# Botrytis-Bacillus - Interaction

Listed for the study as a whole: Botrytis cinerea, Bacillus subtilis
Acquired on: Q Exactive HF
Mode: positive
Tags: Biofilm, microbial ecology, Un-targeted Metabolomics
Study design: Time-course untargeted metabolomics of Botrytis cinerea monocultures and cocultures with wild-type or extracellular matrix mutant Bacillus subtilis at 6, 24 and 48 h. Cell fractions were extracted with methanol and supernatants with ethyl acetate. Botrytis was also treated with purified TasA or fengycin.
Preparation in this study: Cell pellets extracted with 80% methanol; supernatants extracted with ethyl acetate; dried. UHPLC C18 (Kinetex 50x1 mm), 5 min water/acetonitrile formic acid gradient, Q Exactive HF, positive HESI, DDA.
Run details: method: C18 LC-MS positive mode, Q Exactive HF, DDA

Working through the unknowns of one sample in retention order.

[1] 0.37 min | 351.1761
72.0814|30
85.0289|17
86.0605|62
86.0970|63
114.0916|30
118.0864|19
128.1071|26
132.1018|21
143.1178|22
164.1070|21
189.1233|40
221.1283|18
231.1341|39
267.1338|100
Ion C14H27N2O8+, likely [M+H]+ of C14H26N2O8; structure open. Likely class: Carboxylic acids and derivatives. A better scan would help confirm this. (p = 0.93).
Peaks:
- 72.0814 C4H10N+
- 85.0289 C4H5O2+
- 86.0605 C4H8NO+
- 86.0970 C5H12N+
- 114.0916 C6H12NO+
- 118.0864 C5H12NO2+
- 128.1071 C7H14NO+
- 132.1018 C6H14NO2+
- 143.1178 C7H15N2O+
- 164.1070 C10H14NO+ (C4H13NO7 lost)
- 189.1233 C8H17N2O3+ (C6H10O5 lost)
- 221.1283 C12H17N2O2+ (C2H10O6 lost)
- 231.1341 C10H19N2O4+ (C4H8O4 lost)
- 267.1338 C13H19N2O4+ (CH8O4 lost)

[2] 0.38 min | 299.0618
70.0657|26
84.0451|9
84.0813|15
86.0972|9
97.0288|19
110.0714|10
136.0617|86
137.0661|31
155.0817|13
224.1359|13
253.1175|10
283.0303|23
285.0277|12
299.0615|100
By mass alone: 136.0617 C5H6N5+, 110.0714 C5H8N3+, 97.0288 C5H5O2+, 86.0972 C5H12N+, 84.0813 C5H10N+, 84.0451 C4H6NO+, 70.0657 C4H8N+.

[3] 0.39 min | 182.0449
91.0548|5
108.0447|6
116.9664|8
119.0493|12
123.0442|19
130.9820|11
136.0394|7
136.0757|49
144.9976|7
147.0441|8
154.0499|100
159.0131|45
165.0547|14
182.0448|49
Ion C8H8NO4+, likely [M+H]+ of C8H7NO4; structure open.

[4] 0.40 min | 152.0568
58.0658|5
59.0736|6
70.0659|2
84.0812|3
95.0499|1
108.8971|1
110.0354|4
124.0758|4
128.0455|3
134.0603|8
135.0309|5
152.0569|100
The ion is C5H6N5O+.

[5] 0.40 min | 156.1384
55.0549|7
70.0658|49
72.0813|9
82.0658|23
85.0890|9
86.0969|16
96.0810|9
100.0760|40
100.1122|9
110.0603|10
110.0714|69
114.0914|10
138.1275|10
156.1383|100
The ion is C9H18NO+. (p = 0.96).
Peaks:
- 55.0549 C4H7+ (C5H11NO lost)
- 70.0658 C4H8N+ (C5H10O lost)
- 72.0813 C4H10N+ (C5H8O lost)
- 82.0658 C5H8N+ (C4H10O lost)
- 86.0969 C5H12N+ (C4H6O lost)
- 96.0810 C6H10N+ (C3H8O lost)
- 100.0760 C5H10NO+ (C4H8 lost)
- 100.1122 C6H14N+ (C3H4O lost)
- 114.0914 C6H12NO+ (C3H6 lost)
- 138.1275 C9H16N+ (H2O lost)
- 156.1383 C9H18NO+ (precursor)

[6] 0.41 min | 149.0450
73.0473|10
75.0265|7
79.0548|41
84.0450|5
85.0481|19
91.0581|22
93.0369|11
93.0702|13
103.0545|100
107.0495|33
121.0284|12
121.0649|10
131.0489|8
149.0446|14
By mass alone: 84.0450 C4H6NO+, 79.0548 C6H7+.

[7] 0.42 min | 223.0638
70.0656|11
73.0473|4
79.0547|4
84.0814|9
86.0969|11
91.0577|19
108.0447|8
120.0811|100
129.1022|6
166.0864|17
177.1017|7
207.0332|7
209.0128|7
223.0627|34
By mass alone: 120.0811 C8H10N+, 108.0447 C6H6NO+, 84.0814 C5H10N+, 70.0656 C4H8N+.

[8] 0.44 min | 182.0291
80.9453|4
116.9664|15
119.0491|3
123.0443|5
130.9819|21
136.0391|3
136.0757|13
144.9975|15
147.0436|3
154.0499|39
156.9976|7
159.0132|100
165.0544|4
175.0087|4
Likely inorganic or metal-containing ion. A better scan would help confirm this. (p = 0.78)
